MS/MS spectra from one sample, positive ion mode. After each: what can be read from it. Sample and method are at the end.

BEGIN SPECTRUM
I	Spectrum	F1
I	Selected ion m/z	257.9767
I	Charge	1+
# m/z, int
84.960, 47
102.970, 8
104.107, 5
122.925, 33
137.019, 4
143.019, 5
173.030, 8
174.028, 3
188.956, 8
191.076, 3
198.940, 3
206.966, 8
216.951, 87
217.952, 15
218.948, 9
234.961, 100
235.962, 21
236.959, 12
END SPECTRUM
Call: Likely inorganic or metal-containing ion. Eluted at 0.2 min.

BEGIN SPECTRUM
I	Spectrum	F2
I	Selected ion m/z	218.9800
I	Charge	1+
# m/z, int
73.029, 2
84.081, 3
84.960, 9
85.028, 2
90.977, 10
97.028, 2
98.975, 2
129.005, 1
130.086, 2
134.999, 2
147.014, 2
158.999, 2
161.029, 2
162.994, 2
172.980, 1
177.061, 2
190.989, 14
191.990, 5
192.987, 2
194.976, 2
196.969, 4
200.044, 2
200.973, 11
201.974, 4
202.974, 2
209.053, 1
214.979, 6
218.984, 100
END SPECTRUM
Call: Likely iron adduct ion: FeC9H9NS+. This scan alone may not settle the call. Eluted at 0.2 min.

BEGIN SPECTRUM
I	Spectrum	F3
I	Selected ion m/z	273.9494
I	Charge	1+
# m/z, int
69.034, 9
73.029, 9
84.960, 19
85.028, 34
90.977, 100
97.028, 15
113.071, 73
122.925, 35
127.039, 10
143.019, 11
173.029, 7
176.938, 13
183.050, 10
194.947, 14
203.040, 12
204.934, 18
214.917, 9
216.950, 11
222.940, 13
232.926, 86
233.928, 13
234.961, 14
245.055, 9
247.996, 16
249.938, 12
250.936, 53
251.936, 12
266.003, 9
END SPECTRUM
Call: Likely inorganic or metal-containing ion. This scan alone may not settle the call. Eluted at 0.2 min.

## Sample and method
Organism: Homo sapiens
MS platform: Q Exactive
Preparation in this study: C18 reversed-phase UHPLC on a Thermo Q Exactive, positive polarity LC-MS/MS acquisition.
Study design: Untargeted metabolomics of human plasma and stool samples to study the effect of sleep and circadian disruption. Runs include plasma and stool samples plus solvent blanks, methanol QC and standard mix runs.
Material: feces
Method: C18 RP-UHPLC, positive mode, Q Exactive
Title: ONR HumanStudy
